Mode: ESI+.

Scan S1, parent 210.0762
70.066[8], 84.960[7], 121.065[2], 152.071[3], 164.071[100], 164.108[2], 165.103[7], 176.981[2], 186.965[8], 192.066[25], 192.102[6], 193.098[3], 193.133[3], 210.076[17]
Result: Ion C10H12NO4+, likely [M+H]+ of C10H11NO4; structure open. Observed at 110 s.
Peak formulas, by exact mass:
  m/z 70.066 C4H8N+
  m/z 164.071 C9H10NO2+
  m/z 192.066 C10H10NO3+
  m/z 210.076 C10H12NO4+ precursor

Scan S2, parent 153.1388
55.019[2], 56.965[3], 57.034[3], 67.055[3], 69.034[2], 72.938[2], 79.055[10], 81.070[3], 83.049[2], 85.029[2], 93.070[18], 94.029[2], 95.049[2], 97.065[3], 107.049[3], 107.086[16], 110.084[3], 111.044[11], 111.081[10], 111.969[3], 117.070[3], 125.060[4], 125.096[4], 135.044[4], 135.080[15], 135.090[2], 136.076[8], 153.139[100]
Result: Tentative composition C9H17N2+. Observed at 112 s.

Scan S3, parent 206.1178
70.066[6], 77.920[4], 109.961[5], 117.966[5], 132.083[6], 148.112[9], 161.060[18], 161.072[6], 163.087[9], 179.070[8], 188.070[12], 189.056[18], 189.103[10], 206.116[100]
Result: Precursor loses C2H7N to 161.060. Fragments with one fitting formula: 148.112 C10H14N+. Observed at 112 s.

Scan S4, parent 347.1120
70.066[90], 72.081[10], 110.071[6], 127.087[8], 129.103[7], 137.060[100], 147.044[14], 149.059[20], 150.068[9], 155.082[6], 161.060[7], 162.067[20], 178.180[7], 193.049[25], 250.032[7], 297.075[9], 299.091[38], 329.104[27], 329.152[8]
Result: Ranked ion formulas (unconfirmed): C12H20N4O6P+ 0.08. Fragments with one fitting formula: 155.082 C7H11N2O2+, 137.060 C8H9O2+, 129.103 C6H13N2O+, 127.087 C6H11N2O+, 110.071 C5H8N3+, 72.081 C4H10N+, 70.066 C4H8N+. Commonly read as 70.066 (proline immonium), though other structures fit. Observed at 114 s.

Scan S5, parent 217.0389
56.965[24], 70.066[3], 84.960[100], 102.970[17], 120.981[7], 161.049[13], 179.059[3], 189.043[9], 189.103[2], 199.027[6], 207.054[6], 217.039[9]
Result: Likely calcium adduct ion: CaC7H13O5+. Observed at 115 s.

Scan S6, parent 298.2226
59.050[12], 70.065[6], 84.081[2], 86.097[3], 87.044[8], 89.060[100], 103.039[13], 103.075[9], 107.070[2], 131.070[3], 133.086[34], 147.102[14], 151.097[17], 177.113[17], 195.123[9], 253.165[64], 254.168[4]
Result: Tentative composition C13H32NO6+. Observed at 116 s.
Peak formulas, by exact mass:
  m/z 59.050 C3H7O+
  m/z 87.044 C4H7O2+
  m/z 89.060 C4H9O2+
  m/z 103.039 C4H7O3+
  m/z 103.075 C5H11O2+
  m/z 133.086 C6H13O3+
  m/z 147.102 C7H15O3+
  m/z 151.097 C6H15O4+
  m/z 195.123 C8H19O5+
  m/z 253.165 C11H25O6+

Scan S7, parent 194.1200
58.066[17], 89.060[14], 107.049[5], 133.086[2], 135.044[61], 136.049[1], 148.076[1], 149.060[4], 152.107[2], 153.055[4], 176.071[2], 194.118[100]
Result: Ion C11H16NO2+, likely [M+H]+ of C11H15NO2; structure open. Observed at 116 s.
Ranked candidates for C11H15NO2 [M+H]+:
  Butyl 4-aminobenzoate, CCCCOC(=O)c1ccc(N)cc1 0.20
  pentyl pyridine-4-carboxylate, CCCCCOC(=O)c1ccncc1 0.04
  not listed 0.76
Peak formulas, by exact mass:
  m/z 58.066 C3H8N+
  m/z 107.049 C7H7O+
  m/z 135.044 C8H7O2+
  m/z 149.060 C9H9O2+
  m/z 194.118 C11H16NO2+ precursor

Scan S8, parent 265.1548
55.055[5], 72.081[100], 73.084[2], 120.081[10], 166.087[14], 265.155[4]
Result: [M+H]+ of C14H20N2O3; probably Valylphenylalanine, CC(C)C(N)C(=O)NC(Cc1ccccc1)C(=O)O or a near isomer. Class: Carboxylic acids and derivatives. Observed at 118 s.
Ranked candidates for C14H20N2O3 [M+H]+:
  Valylphenylalanine, CC(C)C(N)C(=O)NC(Cc1ccccc1)C(=O)O 0.77
  not listed 0.23
Peak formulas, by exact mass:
  m/z 55.055 C4H7+
  m/z 72.081 C4H10N+
  m/z 120.081 C8H10N+
  m/z 166.087 C9H12NO2+
  m/z 265.155 C14H21N2O3+ precursor

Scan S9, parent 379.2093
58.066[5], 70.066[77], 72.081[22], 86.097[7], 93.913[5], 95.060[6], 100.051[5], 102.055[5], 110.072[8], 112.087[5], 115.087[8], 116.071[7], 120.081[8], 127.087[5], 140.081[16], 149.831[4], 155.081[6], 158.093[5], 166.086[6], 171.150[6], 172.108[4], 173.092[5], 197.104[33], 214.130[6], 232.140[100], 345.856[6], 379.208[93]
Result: Tentatively Gly-Arg-Phe, NCC(=O)NC(CCCN=C(N)N)C(=O)NC(Cc1ccccc1)C(=O)O or a related isomer (C17H26N6O4, [M+H]+). Class: Polypeptides. Observed at 118 s.
Ranked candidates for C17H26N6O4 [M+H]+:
  Gly-Arg-Phe, NCC(=O)NC(CCCN=C(N)N)C(=O)NC(Cc1ccccc1)C(=O)O 0.62
  Arg-Gly-Phe, NC(N)=NCCCC(N)C(=O)NCC(=O)NC(Cc1ccccc1)C(=O)O 0.10
  not listed 0.28
Peak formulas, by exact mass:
  m/z 58.066 C3H8N+
  m/z 70.066 C4H8N+
  m/z 72.081 C4H10N+
  m/z 86.097 C5H12N+
  m/z 95.060 C5H7N2+
  m/z 100.051 C3H6N3O+
  m/z 102.055 C4H8NO2+
  m/z 110.072 C5H8N3+
  m/z 112.087 C5H10N3+
  m/z 115.087 C5H11N2O+
  m/z 116.071 C5H10NO2+
  m/z 120.081 C8H10N+
  m/z 127.087 C6H11N2O+
  m/z 140.081 C6H10N3O+
  m/z 155.081 C7H11N2O2+
  m/z 158.093 C6H12N3O2+
  m/z 166.086 C9H12NO2+
  m/z 171.150 C9H19N2O+
  m/z 172.108 C7H14N3O2+
  m/z 173.092 C7H13N2O3+
  m/z 197.104 C8H13N4O2+
  m/z 214.130 C8H16N5O2+
  m/z 232.140 C8H18N5O3+
  m/z 379.208 C17H27N6O4+ precursor

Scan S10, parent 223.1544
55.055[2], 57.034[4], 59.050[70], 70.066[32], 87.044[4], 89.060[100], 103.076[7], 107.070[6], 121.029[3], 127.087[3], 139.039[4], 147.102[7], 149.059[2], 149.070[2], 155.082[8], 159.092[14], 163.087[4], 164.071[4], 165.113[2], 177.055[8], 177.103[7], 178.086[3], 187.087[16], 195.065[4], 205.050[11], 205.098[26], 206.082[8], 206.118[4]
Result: Fragments with one fitting formula: 147.102 C7H15O3+, 107.070 C4H11O3+, 103.076 C5H11O2+, 89.060 C4H9O2+, 70.066 C4H8N+, 59.050 C3H7O+. Commonly read as 89.060 (polyethylene glycol unit), 70.066 (proline immonium), though other structures fit. Observed at 119 s.

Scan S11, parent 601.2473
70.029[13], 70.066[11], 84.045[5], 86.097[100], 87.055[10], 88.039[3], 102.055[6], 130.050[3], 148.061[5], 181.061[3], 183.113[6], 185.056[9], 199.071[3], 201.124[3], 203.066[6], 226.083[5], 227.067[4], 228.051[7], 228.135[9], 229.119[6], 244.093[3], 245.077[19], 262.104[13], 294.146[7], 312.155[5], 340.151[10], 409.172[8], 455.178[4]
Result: Ion C24H37N6O12+, likely [M+H]+ of C24H36N6O12; structure open. Observed at 120 s.
Ranked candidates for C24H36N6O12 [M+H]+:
  CC(C)CC(NC(=O)C(CC(=O)O)NC(=O)C1CCC(=O)N1)C(=O)NC(CC(N)=O)C(=O)NC(CCC(=O)O)C(=O)O (in silico) 0.16
  not listed 0.84
Peak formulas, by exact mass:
  m/z 70.029 C3H4NO+
  m/z 70.066 C4H8N+
  m/z 84.045 C4H6NO+
  m/z 86.097 C5H12N+
  m/z 87.055 C3H7N2O+
  m/z 102.055 C4H8NO2+
  m/z 148.061 C5H10NO4+
  m/z 183.113 C9H15N2O2+
  m/z 185.056 C7H9N2O4+
  m/z 203.066 C7H11N2O5+
  m/z 226.083 C9H12N3O4+
  m/z 228.051 C9H10NO6+
  m/z 228.135 C10H18N3O3+
  m/z 229.119 C10H17N2O4+
  m/z 245.077 C9H13N2O6+
  m/z 262.104 C9H16N3O6+
  m/z 294.146 C14H20N3O4+
  m/z 312.155 C14H22N3O5+
  m/z 340.151 C15H22N3O6+

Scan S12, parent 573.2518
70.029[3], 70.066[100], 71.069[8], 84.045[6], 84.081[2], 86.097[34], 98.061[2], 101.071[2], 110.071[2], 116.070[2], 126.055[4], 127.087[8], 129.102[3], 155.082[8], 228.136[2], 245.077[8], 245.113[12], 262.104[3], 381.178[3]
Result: Ranked ion formulas (unconfirmed): C23H37N6O11+ 0.10. Fragments with one fitting formula: 155.082 C7H11N2O2+, 127.087 C6H11N2O+, 86.097 C5H12N+, 84.045 C4H6NO+, 70.066 C4H8N+. Commonly read as 86.097 (leucine or isoleucine immonium), 70.066 (proline immonium), though other structures fit. Observed at 122 s.

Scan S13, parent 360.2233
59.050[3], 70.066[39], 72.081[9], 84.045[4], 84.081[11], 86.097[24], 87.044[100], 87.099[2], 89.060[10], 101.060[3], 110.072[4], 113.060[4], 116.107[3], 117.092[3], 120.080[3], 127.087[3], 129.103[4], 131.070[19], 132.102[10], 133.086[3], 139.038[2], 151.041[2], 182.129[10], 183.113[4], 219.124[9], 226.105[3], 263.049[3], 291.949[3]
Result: Fragments with one fitting formula: 132.102 C6H14NO2+, 131.070 C6H11O3+, 89.060 C4H9O2+, 87.044 C4H7O2+, 86.097 C5H12N+, 84.081 C5H10N+, 72.081 C4H10N+, 70.066 C4H8N+. Commonly read as 86.097 (leucine or isoleucine immonium), 70.066 (proline immonium), though other structures fit. Observed at 122 s.

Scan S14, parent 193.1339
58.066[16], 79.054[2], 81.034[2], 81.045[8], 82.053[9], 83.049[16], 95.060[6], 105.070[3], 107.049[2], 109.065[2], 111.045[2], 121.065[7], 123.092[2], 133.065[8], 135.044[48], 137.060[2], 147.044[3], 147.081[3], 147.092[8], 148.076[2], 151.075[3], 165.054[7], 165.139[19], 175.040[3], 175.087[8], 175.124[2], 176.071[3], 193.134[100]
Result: Tentative composition C11H17N2O+. Observed at 122 s.
Peak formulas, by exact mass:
  m/z 58.066 C3H8N+
  m/z 79.054 C6H7+
  m/z 81.034 C5H5O+
  m/z 81.045 C4H5N2+
  m/z 83.049 C5H7O+
  m/z 95.060 C5H7N2+
  m/z 105.070 C8H9+
  m/z 107.049 C7H7O+
  m/z 109.065 C7H9O+
  m/z 121.065 C8H9O+
  m/z 123.092 C7H11N2+
  m/z 133.065 C9H9O+
  m/z 147.081 C10H11O+
  m/z 147.092 C9H11N2+
  m/z 148.076 C9H10NO+
  m/z 165.139 C10H17N2+
  m/z 175.124 C11H15N2+
  m/z 193.134 C11H17N2O+ precursor

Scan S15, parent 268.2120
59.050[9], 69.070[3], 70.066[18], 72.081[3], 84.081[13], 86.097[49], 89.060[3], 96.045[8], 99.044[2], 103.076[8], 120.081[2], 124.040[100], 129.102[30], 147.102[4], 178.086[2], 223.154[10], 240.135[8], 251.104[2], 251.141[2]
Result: Tentative composition C12H30NO5+. The call may need more than this one scan. Observed at 123 s.

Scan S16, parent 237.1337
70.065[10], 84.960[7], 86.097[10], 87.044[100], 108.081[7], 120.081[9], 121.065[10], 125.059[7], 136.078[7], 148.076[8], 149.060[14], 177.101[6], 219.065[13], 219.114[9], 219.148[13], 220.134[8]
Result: Fragments with one fitting formula: 120.081 C8H10N+, 108.081 C7H10N+, 87.044 C4H7O2+, 86.097 C5H12N+, 70.065 C4H8N+. Observed at 124 s.

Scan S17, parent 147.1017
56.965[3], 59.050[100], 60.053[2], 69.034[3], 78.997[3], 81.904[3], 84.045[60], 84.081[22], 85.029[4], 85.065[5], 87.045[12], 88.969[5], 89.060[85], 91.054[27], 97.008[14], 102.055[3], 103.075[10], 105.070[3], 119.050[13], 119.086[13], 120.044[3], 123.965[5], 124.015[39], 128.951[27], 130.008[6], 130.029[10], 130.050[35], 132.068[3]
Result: Fragments with one fitting formula: 103.075 C5H11O2+, 89.060 C4H9O2+, 87.045 C4H7O2+, 85.065 C5H9O+, 84.081 C5H10N+, 59.050 C3H7O+. Commonly read as 89.060 (polyethylene glycol unit), 84.081 (lysine or pipecolate immonium), though other structures fit. Observed at 124 s.

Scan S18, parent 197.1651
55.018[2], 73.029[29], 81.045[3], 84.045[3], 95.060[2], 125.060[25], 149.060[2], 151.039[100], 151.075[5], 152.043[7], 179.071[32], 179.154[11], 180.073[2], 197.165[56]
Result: Ion C11H21N2O+, likely [M+H]+ of C11H20N2O; structure open. Much of the strong signal is not assigned to this ion. Observed at 126 s.

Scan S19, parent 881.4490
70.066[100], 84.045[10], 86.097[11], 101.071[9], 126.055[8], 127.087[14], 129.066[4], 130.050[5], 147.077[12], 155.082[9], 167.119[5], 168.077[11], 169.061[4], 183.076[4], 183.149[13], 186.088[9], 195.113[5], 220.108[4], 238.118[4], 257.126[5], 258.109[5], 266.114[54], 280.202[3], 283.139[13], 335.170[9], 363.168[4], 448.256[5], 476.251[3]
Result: Fragments with one fitting formula: 168.077 C7H10N3O2+, 167.119 C9H15N2O+, 155.082 C7H11N2O2+, 147.077 C5H11N2O3+, 130.050 C5H8NO3+, 127.087 C6H11N2O+, 126.055 C6H8NO2+, 101.071 C4H9N2O+, 86.097 C5H12N+, 84.045 C4H6NO+, 70.066 C4H8N+. Commonly read as 70.066 (proline immonium), though other structures fit. Observed at 128 s.

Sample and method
Source: Homo sapiens
Acquired on: Q Exactive
Preparation in this study: Saliva dried, resuspended in 80% methanol-20% water, diluted 5x, injected in 50% MeOH; C18 reverse-phase UHPLC, Thermo Q Exactive, positive ESI, data-dependent MS/MS.
Time: waking
Extract: 80% methanol
Material: saliva
Study: SEED - Saliva Dataset
Accession: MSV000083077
